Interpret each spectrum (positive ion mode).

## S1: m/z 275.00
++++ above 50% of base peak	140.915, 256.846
Reads as inorganic or metal-containing ion. A better scan would help confirm this. Confidence 0.78. RT = 0.7 min

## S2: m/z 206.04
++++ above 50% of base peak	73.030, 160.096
Reads as inorganic or metal-containing ion. A better scan would help confirm this. Confidence 0.78. RT = 0.7 min

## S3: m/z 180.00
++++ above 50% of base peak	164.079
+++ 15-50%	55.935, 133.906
Reads as inorganic or metal-containing ion. A better scan would help confirm this. Confidence 0.78. RT = 0.8 min

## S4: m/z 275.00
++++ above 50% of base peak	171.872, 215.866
Reads as inorganic or metal-containing ion. A better scan would help confirm this. Confidence 0.78. RT = 0.8 min

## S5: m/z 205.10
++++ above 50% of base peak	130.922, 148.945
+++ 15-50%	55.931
Reads as inorganic or metal-containing ion. A better scan would help confirm this. Confidence 0.78. RT = 0.8 min

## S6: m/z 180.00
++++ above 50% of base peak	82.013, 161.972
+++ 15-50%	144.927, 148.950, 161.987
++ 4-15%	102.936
Reads as inorganic or metal-containing ion. A better scan would help confirm this. Confidence 0.78. RT = 0.9 min

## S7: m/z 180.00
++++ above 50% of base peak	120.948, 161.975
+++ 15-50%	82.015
Reads as inorganic or metal-containing ion. A better scan would help confirm this. Confidence 0.78. RT = 0.9 min

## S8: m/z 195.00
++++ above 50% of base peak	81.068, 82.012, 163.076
Reads as inorganic or metal-containing ion. A better scan would help confirm this. Confidence 0.78. RT = 0.9 min

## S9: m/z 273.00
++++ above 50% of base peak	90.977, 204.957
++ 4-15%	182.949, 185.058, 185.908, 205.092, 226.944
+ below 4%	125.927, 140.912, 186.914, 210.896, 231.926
Reads as inorganic or metal-containing ion. Confidence 0.80. RT = 0.9 min

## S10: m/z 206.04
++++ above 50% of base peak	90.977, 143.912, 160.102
Reads as inorganic or metal-containing ion. A better scan would help confirm this. Confidence 0.78. RT = 0.9 min

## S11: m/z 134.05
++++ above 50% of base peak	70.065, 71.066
Reads as inorganic or metal-containing ion. A better scan would help confirm this. Confidence 0.78. RT = 0.9 min

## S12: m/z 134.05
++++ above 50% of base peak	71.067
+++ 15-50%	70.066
Reads as inorganic or metal-containing ion. A better scan would help confirm this. Confidence 0.78. RT = 1.0 min

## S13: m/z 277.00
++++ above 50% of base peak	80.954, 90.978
Reads as inorganic or metal-containing ion. A better scan would help confirm this. Confidence 0.78. RT = 1.0 min

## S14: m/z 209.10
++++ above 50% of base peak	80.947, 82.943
Reads as inorganic or metal-containing ion. Confidence 0.80. RT = 1.0 min

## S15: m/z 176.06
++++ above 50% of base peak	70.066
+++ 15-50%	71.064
Reads as inorganic or metal-containing ion. A better scan would help confirm this. Confidence 0.78. RT = 1.0 min

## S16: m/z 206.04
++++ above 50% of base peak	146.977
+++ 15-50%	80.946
Reads as inorganic or metal-containing ion. A better scan would help confirm this. Confidence 0.78. RT = 1.0 min

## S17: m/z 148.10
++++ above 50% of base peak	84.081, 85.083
Reads as inorganic or metal-containing ion. A better scan would help confirm this. Confidence 0.78. RT = 1.0 min

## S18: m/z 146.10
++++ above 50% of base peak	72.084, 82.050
Reads as inorganic or metal-containing ion. A better scan would help confirm this. Confidence 0.78. RT = 1.1 min

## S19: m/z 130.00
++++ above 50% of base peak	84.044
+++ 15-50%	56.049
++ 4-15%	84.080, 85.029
Reads as inorganic or metal-containing ion. A better scan would help confirm this. Confidence 0.78. RT = 1.1 min

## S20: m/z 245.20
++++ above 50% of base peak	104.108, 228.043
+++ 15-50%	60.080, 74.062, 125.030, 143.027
Reads as inorganic or metal-containing ion. A better scan would help confirm this. Confidence 0.78. RT = 1.1 min

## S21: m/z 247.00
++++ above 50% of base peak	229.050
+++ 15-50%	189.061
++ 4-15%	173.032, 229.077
Reads as inorganic or metal-containing ion. A better scan would help confirm this. Confidence 0.78. RT = 1.1 min

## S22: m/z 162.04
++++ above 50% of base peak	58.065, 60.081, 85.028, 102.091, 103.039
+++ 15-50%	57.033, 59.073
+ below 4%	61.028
By mass alone: 103.039 C4H7O3+, 85.028 C4H5O2+, 58.065 C3H8N+, 57.033 C3H5O+. RT = 1.1 min

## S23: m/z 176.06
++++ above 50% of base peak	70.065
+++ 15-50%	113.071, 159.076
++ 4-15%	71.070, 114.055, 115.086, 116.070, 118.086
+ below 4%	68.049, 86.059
Reads as inorganic or metal-containing ion. A better scan would help confirm this. Confidence 0.78. RT = 1.1 min

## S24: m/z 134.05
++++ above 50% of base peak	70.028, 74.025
Reads as inorganic or metal-containing ion. A better scan would help confirm this. Confidence 0.78. RT = 1.1 min

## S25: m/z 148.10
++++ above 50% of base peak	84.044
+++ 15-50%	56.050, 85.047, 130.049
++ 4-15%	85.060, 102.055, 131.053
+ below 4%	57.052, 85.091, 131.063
Reads as inorganic or metal-containing ion. A better scan would help confirm this. Confidence 0.78. RT = 1.1 min

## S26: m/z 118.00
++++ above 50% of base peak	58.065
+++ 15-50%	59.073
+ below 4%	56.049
Reads as inorganic or metal-containing ion. A better scan would help confirm this. Confidence 0.78. RT = 1.1 min

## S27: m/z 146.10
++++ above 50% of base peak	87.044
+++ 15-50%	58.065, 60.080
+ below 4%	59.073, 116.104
Reads as inorganic or metal-containing ion. A better scan would help confirm this. Confidence 0.78. RT = 1.1 min

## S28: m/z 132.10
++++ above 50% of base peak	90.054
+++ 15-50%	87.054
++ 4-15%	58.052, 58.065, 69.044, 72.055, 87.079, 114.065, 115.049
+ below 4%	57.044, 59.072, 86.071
By mass alone: 58.065 C3H8N+. RT = 1.1 min

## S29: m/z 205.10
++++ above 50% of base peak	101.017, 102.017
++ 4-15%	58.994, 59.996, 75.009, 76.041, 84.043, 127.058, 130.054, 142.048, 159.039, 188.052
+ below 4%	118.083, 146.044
Reads as inorganic or metal-containing ion. A better scan would help confirm this. Confidence 0.78. RT = 1.1 min

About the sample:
Organism or sample type: Mus musculus
Instrument: ABI Sciex 5600 TripleTOF
This injection: material: serum; genotype: Ahr heterozygous (Ahr+/-); treatment: none (chow diet); chromatography: Reversed phase; ACQUITY UPLC BEH C18 (100 x 2.1mm,1.7um)
Title: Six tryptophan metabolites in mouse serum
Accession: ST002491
